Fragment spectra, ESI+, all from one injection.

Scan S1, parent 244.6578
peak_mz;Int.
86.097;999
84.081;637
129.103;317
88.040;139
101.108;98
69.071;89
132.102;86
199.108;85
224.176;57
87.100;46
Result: No annotation. Elutes at 8.3 min.

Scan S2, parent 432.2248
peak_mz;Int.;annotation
86.097;999;C5H12N+
258.161;712;C15H20N3O+
173.129;452;C8H17N2O2+
199.181;376;C11H23N2O+
241.134;358;C15H17N2O+
72.082;279;C4H10N+
215.103;279;C9H15N2O4+
201.124;232;C9H17N2O3+
87.056;227;C3H7N2O+
232.130;203;C9H18N3O4+
Result: Likely formula C21H29N5O5 ([M+H]+, ion C21H30N5O5+). Estimated probability 0.77. Elutes at 8.6 min.

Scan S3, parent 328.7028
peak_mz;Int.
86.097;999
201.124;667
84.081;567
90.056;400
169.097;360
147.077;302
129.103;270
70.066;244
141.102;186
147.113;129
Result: Fragments with one fitting formula: 90.056 C3H8NO2+, 86.097 C5H12N+, 84.081 C5H10N+, 70.066 C4H8N+. Elutes at 8.7 min.

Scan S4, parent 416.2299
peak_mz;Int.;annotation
86.097;999;C5H12N+
110.072;850;C5H8N3+
223.156;722;C11H19N4O+
251.151;515;C12H19N4O2+
72.082;336;C4H10N+
201.124;181;C9H17N2O3+
229.118;164;C10H17N2O4+
116.071;127;C5H10NO2+
70.066;110;C4H8N+
138.066;101;C6H8N3O+
Result: Tentatively CCC(C)C(NC(=O)C(N)Cc1cnc[nH]1)C(=O)NC(Cc1ccccc1)C(=O)O or a related isomer (C21H29N5O4, [M+H]+). Estimated probability 0.52. Elutes at 8.5 min.
Chance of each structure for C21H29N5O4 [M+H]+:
- CCC(C)C(NC(=O)C(N)Cc1cnc[nH]1)C(=O)NC(Cc1ccccc1)C(=O)O 0.30
- CC(C)CC(NC(=O)C(N)Cc1cnc[nH]1)C(=O)NC(Cc1ccccc1)C(=O)O 0.06
- none of these 0.64

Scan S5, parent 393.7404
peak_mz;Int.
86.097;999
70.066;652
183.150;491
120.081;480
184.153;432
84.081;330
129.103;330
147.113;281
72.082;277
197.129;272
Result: Fragments with one fitting formula: 147.113 C6H15N2O2+, 120.081 C8H10N+, 86.097 C5H12N+, 84.081 C5H10N+, 72.082 C4H10N+, 70.066 C4H8N+. Elutes at 8.7 min.

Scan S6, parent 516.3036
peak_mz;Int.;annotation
86.097;999;C5H12N+
199.181;957;C11H23N2O+
227.176;564;C12H23N2O2+
90.056;549;C3H8NO2+
272.125;199;C11H18N3O5+
183.077;191;C8H11N2O3+
243.134;160;C11H19N2O4+
356.219;145;C17H30N3O5+
201.124;127;C9H17N2O3+
201.087;122;C8H13N2O4+
Result: Ion formula probably C23H42N5O8+. Estimated probability 0.59. Elutes at 8.2 min.

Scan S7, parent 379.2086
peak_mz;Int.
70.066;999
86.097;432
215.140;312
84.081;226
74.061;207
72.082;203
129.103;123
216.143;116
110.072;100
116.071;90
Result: Fragments with one fitting formula: 116.071 C5H10NO2+, 110.072 C5H8N3+, 86.097 C5H12N+, 84.081 C5H10N+, 74.061 C3H8NO+, 72.082 C4H10N+, 70.066 C4H8N+. Tentative formulas, best first: C16H31N2O8+, score 0.14. Elutes at 8.5 min.

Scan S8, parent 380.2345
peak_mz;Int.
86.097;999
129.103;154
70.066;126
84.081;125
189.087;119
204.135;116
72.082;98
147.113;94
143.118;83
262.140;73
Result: Fragments with one fitting formula: 147.113 C6H15N2O2+, 86.097 C5H12N+, 84.081 C5H10N+, 72.082 C4H10N+, 70.066 C4H8N+. Tentative formulas, best first: C23H30N3O2+, score 0.23. Elutes at 8.6 min.

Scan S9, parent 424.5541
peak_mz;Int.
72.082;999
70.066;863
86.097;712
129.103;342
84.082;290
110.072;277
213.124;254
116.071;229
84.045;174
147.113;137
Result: Fragments with one fitting formula: 147.113 C6H15N2O2+, 116.071 C5H10NO2+, 110.072 C5H8N3+, 86.097 C5H12N+, 84.082 C5H10N+, 84.045 C4H6NO+, 72.082 C4H10N+, 70.066 C4H8N+. Elutes at 8.2 min.

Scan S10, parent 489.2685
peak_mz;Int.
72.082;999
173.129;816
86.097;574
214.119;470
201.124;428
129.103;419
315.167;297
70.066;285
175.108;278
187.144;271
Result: Fragments with one fitting formula: 86.097 C5H12N+, 72.082 C4H10N+, 70.066 C4H8N+. Elutes at 8.4 min.

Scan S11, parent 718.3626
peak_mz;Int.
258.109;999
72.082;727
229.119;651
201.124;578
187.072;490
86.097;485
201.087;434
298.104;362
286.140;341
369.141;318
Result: Fragments with one fitting formula: 86.097 C5H12N+, 72.082 C4H10N+. Elutes at 8.5 min.

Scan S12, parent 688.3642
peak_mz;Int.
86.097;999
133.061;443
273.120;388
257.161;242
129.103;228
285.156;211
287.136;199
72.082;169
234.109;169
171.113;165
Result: Fragments with one fitting formula: 86.097 C5H12N+, 72.082 C4H10N+. Elutes at 8.3 min.

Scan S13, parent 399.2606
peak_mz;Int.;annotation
187.108;999;C8H15N2O3+
86.097;879;C5H12N+
116.071;857;C5H10NO2+
213.160;809;C11H21N2O2+
173.092;751;C7H13N2O3+
185.165;608;C10H21N2O+
70.066;564;C4H8N+
72.082;303;C4H10N+
110.072;259;C5H8N3+
183.119;213;
Result: Likely formula C19H34N4O5 ([M+H]+, ion C19H35N4O5+). Estimated probability 0.98. Elutes at 8.4 min.
Chance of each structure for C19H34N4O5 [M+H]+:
- CCC(C)C(N)C(=O)NC(C(=O)NC(C)C(=O)N1CCCC1C(=O)O)C(C)C (in silico) 0.06
- CC(C)CC(N)C(=O)NC(C(=O)NC(C)C(=O)N1CCCC1C(=O)O)C(C)C (in silico) 0.06
- none of these 0.88

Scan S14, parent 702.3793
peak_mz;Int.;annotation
86.097;999;C5H12N+
284.198;235;C14H26N3O3+
171.113;188;C8H15N2O2+
143.118;158;C7H15N2O+
330.142;126;
243.110;96;
271.177;94;C12H23N4O3+
299.172;88;
177.087;87;C6H13N2O4+
328.199;87;
Result: Ion formula probably C29H52N9O11+. This ion alone may not settle the call. Estimated probability 0.50. Elutes at 8.7 min.

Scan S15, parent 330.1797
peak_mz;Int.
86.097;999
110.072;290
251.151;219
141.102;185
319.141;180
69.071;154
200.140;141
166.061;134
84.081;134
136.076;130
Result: Fragments with one fitting formula: 110.072 C5H8N3+, 86.097 C5H12N+, 84.081 C5H10N+, 69.071 C5H9+. Elutes at 8.5 min.

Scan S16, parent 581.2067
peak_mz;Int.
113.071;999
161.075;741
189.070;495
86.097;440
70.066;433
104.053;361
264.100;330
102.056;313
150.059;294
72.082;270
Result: Fragments with one fitting formula: 113.071 C5H9N2O+, 102.056 C4H8NO2+, 86.097 C5H12N+, 72.082 C4H10N+, 70.066 C4H8N+. Elutes at 8.3 min.

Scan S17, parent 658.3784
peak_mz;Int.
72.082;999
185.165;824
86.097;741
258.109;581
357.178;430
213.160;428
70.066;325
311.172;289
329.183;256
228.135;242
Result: Fragments with one fitting formula: 86.097 C5H12N+, 72.082 C4H10N+, 70.066 C4H8N+. Elutes at 8.6 min.

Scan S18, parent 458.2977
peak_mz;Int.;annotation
86.097;999;C5H12N+
72.082;473;C4H10N+
70.066;378;C4H8N+
229.155;305;C11H21N2O3+
185.165;303;C10H21N2O+
213.160;297;C11H21N2O2+
116.071;272;C5H10NO2+
136.076;271;C8H10NO+
120.081;208;C8H10N+
133.061;204;C4H9N2O3+
Result: Likely formula C21H39N5O6 ([M+H]+, ion C21H40N5O6+). Estimated probability 0.73. Elutes at 8.7 min.

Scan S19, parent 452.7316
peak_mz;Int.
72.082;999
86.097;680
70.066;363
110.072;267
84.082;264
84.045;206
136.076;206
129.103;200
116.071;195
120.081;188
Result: Fragments with one fitting formula: 120.081 C8H10N+, 116.071 C5H10NO2+, 110.072 C5H8N3+, 86.097 C5H12N+, 84.082 C5H10N+, 84.045 C4H6NO+, 72.082 C4H10N+, 70.066 C4H8N+. Elutes at 8.4 min.

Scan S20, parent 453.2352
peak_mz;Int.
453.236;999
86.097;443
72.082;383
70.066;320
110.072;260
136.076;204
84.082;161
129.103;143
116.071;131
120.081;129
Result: Fragments with one fitting formula: 120.081 C8H10N+, 116.071 C5H10NO2+, 110.072 C5H8N3+, 86.097 C5H12N+, 84.082 C5H10N+, 72.082 C4H10N+, 70.066 C4H8N+. Tentative formulas, best first: C21H33N4O7+, score 0.20. Elutes at 8.4 min.

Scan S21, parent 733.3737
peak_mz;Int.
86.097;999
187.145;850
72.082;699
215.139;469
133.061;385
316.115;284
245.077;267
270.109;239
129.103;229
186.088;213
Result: Fragments with one fitting formula: 86.097 C5H12N+, 72.082 C4H10N+. Elutes at 8.3 min.

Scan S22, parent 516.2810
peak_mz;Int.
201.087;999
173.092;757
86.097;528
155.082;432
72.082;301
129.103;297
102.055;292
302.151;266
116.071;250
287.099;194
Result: Fragments with one fitting formula: 173.092 C7H13N2O3+, 116.071 C5H10NO2+, 102.055 C4H8NO2+, 86.097 C5H12N+, 72.082 C4H10N+. Elutes at 8.6 min.

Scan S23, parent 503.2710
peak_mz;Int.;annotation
86.097;999;C5H12N+
199.181;420;C11H23N2O+
259.093;397;C10H15N2O6+
129.103;246;C6H13N2O+
241.082;240;C10H13N2O5+
84.081;170;C5H10N+
243.134;169;C11H19N2O4+
227.176;167;C12H23N2O2+
70.066;156;C4H8N+
84.045;144;C4H6NO+
Result: Ion formula probably C22H39N4O9+. Estimated probability 0.62. Elutes at 8.3 min.
Chance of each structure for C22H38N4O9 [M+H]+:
- CC(C)CC(N)C(=O)NC(CC(C)C)C(=O)NC(CCC(=O)O)C(=O)NC(CCC(=O)O)C(=O)O (in silico) 0.14
- none of these 0.86

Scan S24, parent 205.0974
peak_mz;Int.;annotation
188.071;999;C11H10NO2+
146.060;667;C9H8NO+
159.115;503;
173.113;112;
144.081;104;C10H10N+
159.094;77;
84.081;63;C5H10N+
118.066;51;C8H8N+ (*c1c[nH]c2ccccc12)
Result: [M+H]+ of C11H12N2O2, probably Tryptophan, NC(Cc1c[nH]c2ccccc12)C(=O)O. Estimated probability 0.81. Elutes at 8.3 min.
Chance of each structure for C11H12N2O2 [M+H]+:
- Tryptophan, NC(Cc1c[nH]c2ccccc12)C(=O)O 0.81
- none of these 0.19

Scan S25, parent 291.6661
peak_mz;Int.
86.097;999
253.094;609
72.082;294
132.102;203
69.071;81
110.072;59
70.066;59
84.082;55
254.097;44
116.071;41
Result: Fragments with one fitting formula: 86.097 C5H12N+, 84.082 C5H10N+, 72.082 C4H10N+, 70.066 C4H8N+, 69.071 C5H9+. Elutes at 8.5 min.

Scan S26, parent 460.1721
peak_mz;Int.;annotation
72.082;999;C4H10N+
136.076;814;C8H10NO+
171.113;644;C8H15N2O2+
201.124;456;C9H17N2O3+
143.118;453;C7H15N2O+
191.103;440;C7H15N2O4+
86.097;386;C5H12N+
251.103;223;C12H15N2O4+
233.092;219;C12H13N2O3+
173.129;151;C8H17N2O2+
Result: Ion formula probably C22H26N3O8+. Estimated probability 0.58. Elutes at 8.4 min.
Chance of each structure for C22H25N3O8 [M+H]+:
- Tyr-Asp-Tyr, NC(Cc1ccc(O)cc1)C(=O)NC(CC(=O)O)C(=O)NC(Cc1ccc(O)cc1)C(=O)O 0.21
- Asp-Tyr-Tyr, NC(CC(=O)O)C(=O)NC(Cc1ccc(O)cc1)C(=O)NC(Cc1ccc(O)cc1)C(=O)O 0.13
- Tyr-Tyr-Asp, NC(Cc1ccc(O)cc1)C(=O)NC(Cc1ccc(O)cc1)C(=O)NC(CC(=O)O)C(=O)O 0.04
- none of these 0.62

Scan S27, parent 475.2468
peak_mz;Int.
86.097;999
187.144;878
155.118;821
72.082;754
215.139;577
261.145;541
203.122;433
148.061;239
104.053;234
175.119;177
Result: Fragments with one fitting formula: 86.097 C5H12N+, 72.082 C4H10N+. Elutes at 8.6 min.

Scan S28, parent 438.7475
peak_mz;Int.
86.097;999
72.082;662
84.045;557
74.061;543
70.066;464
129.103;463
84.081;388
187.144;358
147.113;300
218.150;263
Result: Fragments with one fitting formula: 147.113 C6H15N2O2+, 86.097 C5H12N+, 84.081 C5H10N+, 84.045 C4H6NO+, 74.061 C3H8NO+, 72.082 C4H10N+, 70.066 C4H8N+. Elutes at 8.2 min.

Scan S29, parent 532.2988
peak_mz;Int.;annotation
217.119;999;C9H17N2O4+
86.097;989;C5H12N+
70.066;755;C4H8N+
72.082;250;C4H10N+
185.093;188;C8H13N2O3+
116.071;113;C5H10NO2+
187.072;95;C7H11N2O4+
229.119;91;C10H17N2O4+
199.181;91;C11H23N2O+
203.103;85;C8H15N2O4+
Result: Ion formula probably C23H42N5O9+. This ion alone may not settle the call. Estimated probability 0.54. Elutes at 8.4 min.

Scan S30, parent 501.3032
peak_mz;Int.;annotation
72.082;999;C4H10N+
86.097;620;C5H12N+
186.124;332;C8H16N3O2+
70.066;331;C4H8N+
214.119;287;C9H16N3O3+
327.203;232;C15H27N4O4+
185.165;214;C10H21N2O+
213.160;179;C11H21N2O2+
169.097;170;C8H13N2O2+
187.108;167;C8H15N2O3+
Result: Likely formula C22H40N6O7 ([M+H]+, ion C22H41N6O7+). Estimated probability 0.89. Elutes at 8.2 min.

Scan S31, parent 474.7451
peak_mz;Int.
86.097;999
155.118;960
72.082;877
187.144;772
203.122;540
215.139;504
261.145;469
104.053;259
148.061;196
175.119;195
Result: Fragments with one fitting formula: 86.097 C5H12N+, 72.082 C4H10N+. Elutes at 8.6 min.

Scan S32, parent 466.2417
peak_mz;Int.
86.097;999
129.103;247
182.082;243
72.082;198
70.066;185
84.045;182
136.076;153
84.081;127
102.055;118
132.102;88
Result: Fragments with one fitting formula: 102.055 C4H8NO2+, 86.097 C5H12N+, 84.081 C5H10N+, 84.045 C4H6NO+, 72.082 C4H10N+, 70.066 C4H8N+. Elutes at 8.3 min.

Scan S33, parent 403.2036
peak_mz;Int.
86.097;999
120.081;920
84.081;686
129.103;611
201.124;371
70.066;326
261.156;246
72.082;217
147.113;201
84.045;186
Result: Fragments with one fitting formula: 147.113 C6H15N2O2+, 120.081 C8H10N+, 86.097 C5H12N+, 84.081 C5H10N+, 84.045 C4H6NO+, 72.082 C4H10N+, 70.066 C4H8N+. Elutes at 8.4 min.

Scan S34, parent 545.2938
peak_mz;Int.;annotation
86.097;999;C5H12N+
72.082;430;C4H10N+
129.103;412;C6H13N2O+
70.066;249;C4H8N+
101.072;231;C4H9N2O+
200.140;185;C9H18N3O2+
171.113;171;C8H15N2O2+
133.061;161;C4H9N2O3+
143.118;150;C7H15N2O+
228.135;146;C10H18N3O3+
Result: Ion formula probably C23H41N6O9+. This spectrum alone may not be enough to confirm it. Estimated probability 0.53. Elutes at 8.6 min.

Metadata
Sample origin: Mus musculus
Mass spectrometer: Q-Exactive
Study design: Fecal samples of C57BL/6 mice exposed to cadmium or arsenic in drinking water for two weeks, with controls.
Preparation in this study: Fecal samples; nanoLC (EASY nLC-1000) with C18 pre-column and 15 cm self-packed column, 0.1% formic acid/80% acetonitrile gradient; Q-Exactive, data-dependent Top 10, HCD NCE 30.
Sample metadata: time: 2 weeks exposure; method: nanoLC Q-Exactive positive DDA; medium: drinking water; strain: C57BL/6; material: feces
Study: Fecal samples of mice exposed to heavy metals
